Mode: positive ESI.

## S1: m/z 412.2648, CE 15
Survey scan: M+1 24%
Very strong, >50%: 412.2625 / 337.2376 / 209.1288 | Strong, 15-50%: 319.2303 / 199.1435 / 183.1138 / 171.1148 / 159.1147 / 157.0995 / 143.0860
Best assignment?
Unassigned. tR 186 s.

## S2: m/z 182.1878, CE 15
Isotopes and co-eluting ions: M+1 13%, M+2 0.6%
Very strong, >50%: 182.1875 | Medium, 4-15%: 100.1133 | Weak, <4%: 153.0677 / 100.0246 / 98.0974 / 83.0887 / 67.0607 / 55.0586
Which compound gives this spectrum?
Tentative formulas, best first: C12H24N+, score 0.46. tR 165 s.

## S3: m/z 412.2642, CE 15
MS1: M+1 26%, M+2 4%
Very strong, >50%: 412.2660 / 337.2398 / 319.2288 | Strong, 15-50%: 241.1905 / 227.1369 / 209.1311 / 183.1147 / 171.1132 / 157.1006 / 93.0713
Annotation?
Fragments with one fitting formula: 93.0713 C7H9+. tR 195 s.

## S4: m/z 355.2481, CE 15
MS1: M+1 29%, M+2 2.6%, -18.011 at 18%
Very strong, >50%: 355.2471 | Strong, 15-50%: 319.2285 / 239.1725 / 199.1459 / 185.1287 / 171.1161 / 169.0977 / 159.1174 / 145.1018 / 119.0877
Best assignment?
Ion formula probably C20H35O5+. tR 150 s.

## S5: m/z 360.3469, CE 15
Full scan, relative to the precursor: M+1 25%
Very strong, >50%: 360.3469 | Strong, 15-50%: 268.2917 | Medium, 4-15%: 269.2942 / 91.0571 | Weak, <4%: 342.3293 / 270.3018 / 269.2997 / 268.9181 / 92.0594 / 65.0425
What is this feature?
Ion formula probably C21H46NO3+. This spectrum alone may not be enough to confirm it. tR 163 s.

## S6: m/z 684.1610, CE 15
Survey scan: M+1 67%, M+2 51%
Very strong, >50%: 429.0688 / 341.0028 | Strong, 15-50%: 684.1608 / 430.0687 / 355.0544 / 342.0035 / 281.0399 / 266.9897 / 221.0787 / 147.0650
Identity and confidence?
Not annotated. tR 156 s.

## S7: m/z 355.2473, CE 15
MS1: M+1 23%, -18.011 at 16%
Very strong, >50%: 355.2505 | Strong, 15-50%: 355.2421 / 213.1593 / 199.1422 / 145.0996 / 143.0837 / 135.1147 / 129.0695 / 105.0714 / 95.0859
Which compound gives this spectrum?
Ion formula probably C20H35O5+. Much of the strong signal is not assigned to this ion. tR 152 s.

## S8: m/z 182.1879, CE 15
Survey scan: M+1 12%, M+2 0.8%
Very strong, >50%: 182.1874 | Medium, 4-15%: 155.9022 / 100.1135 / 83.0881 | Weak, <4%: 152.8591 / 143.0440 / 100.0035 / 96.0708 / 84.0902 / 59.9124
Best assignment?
No annotation. tR 172 s.

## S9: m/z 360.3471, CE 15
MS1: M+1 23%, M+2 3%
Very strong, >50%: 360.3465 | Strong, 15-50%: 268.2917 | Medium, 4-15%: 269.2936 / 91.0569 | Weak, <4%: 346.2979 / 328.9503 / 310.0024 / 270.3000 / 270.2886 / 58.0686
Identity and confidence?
Ion formula probably C21H46NO3+. This spectrum alone may not be enough to confirm it. tR 155 s.

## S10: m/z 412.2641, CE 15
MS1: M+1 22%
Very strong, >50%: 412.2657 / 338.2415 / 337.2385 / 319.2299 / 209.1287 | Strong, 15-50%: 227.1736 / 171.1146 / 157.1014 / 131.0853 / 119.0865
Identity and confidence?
Not annotated. tR 191 s.

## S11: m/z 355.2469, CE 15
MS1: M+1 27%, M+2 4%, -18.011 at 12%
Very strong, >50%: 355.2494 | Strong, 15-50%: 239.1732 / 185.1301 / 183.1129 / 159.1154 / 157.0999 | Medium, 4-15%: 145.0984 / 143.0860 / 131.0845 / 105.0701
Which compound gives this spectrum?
Ion formula probably C20H35O5+. A better scan would help confirm this. tR 141 s.

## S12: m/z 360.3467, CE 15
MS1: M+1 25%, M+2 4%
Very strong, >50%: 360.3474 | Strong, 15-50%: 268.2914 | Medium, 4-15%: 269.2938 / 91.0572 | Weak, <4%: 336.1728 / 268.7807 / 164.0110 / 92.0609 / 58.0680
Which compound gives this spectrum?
Ion formula probably C21H46NO3+. This spectrum alone may not be enough to confirm it. tR 147 s.

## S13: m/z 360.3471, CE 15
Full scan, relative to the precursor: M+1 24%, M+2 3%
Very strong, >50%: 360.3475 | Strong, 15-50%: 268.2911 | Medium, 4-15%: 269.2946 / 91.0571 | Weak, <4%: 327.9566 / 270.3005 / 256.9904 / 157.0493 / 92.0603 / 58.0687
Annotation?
Ion formula probably C21H46NO3+. This spectrum alone may not be enough to confirm it. tR 199 s.

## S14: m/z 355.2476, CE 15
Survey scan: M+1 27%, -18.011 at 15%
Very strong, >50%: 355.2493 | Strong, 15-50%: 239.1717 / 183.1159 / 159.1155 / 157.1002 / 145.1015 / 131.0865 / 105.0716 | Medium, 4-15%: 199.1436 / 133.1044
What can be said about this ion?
Composition C20H35O5+; not identified further. tR 135 s.

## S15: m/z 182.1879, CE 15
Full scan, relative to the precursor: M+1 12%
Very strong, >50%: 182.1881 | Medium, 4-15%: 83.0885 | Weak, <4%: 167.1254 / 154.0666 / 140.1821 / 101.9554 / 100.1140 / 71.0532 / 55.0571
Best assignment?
Ion formula probably C12H24N+. tR 148 s.

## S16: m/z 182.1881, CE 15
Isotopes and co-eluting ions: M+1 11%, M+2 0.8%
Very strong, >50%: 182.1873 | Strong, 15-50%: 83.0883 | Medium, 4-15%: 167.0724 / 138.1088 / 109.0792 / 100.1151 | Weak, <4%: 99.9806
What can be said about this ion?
Ion formula probably C12H24N+. tR 159 s.

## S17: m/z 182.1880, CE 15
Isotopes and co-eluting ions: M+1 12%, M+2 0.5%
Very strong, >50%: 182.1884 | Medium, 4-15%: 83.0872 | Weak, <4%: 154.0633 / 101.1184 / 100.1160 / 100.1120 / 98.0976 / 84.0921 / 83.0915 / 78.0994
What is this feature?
Unassigned. tR 150 s.

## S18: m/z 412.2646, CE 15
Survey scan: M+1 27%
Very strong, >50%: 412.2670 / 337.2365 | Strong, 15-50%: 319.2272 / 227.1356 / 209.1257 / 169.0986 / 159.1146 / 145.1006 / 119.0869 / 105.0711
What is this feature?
Tentative formulas, best first: C21H38N3O3S+, score 0.10. tR 189 s.

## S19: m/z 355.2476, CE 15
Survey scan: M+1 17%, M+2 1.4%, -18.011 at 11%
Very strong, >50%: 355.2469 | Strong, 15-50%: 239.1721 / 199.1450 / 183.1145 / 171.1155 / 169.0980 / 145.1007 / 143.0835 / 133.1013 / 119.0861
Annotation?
Composition C20H35O5+; not identified further. A better scan would help confirm this. tR 138 s.

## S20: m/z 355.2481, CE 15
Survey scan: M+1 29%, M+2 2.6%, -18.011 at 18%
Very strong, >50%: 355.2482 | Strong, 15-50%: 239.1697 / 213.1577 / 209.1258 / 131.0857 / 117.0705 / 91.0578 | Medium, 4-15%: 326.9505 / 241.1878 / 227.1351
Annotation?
Ion formula probably C20H35O5+. A better scan would help confirm this. tR 150 s.

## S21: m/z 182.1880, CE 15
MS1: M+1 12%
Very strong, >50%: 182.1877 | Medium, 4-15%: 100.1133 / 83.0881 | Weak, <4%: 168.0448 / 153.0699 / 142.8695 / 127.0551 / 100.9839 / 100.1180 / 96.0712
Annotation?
Ion formula probably C12H24N+. tR 185 s.

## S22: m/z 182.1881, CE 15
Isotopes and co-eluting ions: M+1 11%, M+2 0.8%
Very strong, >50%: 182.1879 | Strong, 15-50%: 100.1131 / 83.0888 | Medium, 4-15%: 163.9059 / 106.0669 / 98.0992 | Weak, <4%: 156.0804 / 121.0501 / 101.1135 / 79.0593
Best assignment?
Ion formula probably C12H24N+. tR 158 s.

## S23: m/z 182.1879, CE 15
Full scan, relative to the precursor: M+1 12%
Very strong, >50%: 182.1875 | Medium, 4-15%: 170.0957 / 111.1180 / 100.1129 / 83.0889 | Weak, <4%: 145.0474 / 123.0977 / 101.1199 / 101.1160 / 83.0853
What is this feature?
Unknown. tR 198 s.

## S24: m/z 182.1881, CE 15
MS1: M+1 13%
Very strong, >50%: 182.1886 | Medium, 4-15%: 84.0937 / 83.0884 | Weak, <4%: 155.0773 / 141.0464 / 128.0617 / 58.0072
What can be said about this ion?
Ion formula probably C12H24N+. tR 161 s.

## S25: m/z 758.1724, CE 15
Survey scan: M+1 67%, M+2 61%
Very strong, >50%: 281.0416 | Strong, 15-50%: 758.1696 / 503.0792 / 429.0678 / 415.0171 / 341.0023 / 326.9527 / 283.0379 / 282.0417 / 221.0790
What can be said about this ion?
No annotation. tR 144 s.

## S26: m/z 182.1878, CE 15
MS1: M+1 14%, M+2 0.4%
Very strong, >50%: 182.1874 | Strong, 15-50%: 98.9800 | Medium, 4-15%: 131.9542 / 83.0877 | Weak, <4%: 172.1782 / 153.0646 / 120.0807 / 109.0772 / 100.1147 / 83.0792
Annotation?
Not annotated. tR 136 s.

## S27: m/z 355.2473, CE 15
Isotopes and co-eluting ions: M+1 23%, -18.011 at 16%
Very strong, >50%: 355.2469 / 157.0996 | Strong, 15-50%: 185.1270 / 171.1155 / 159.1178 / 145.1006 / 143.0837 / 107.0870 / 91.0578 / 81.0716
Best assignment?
Ion formula probably C20H35O5+. A better scan would help confirm this. tR 152 s.

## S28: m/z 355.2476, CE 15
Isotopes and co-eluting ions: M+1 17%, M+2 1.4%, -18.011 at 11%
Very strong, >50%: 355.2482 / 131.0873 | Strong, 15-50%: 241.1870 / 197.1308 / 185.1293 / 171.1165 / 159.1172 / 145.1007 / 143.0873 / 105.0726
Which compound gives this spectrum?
Composition C20H35O5+; not identified further. A better scan would help confirm this. Much of the strong signal is not assigned to this ion. tR 139 s.

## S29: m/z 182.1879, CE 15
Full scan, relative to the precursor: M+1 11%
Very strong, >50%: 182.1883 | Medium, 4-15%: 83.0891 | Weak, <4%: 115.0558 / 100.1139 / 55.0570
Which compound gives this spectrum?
Ion formula probably C12H24N+. tR 190 s.

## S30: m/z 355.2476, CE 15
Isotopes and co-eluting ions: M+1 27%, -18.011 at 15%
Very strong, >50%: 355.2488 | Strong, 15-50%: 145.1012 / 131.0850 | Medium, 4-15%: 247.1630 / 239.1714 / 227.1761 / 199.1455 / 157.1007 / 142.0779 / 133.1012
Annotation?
Ion formula probably C20H35O5+. Estimated probability 0.78. tR 134 s.
Peak formulas, by exact mass: 131.0850: C10H11+; 133.1012: C10H13+; 145.1012: C11H13+; 157.1007: C12H13+; 227.1761: C17H23+; 355.2488: C20H35O5+ precursor

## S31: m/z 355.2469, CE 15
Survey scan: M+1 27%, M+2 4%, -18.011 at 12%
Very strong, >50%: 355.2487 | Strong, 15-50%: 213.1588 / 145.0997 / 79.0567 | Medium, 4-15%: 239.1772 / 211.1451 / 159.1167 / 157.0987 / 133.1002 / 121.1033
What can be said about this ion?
Ion formula probably C20H35O5+. tR 140 s.

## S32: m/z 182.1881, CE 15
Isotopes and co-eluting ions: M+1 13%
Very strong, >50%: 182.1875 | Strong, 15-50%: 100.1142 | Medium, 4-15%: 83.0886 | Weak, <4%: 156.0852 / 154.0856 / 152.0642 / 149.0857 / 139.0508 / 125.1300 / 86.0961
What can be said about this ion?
Ion formula probably C12H24N+. tR 160 s.

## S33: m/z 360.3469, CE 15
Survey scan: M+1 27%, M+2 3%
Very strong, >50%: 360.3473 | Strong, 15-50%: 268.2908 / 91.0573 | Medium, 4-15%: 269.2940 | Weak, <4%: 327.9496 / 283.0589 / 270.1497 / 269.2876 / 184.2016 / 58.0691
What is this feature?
Ion formula probably C21H46NO3+. This spectrum alone may not be enough to confirm it. tR 195 s.

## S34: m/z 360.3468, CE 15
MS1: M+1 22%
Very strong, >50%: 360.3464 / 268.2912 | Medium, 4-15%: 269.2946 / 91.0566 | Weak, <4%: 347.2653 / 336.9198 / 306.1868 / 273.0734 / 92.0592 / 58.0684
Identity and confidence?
Ion formula probably C21H46NO3+. This spectrum alone may not be enough to confirm it. tR 158 s.

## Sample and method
Mass spectrometer: Waters SYNAPT G2-S
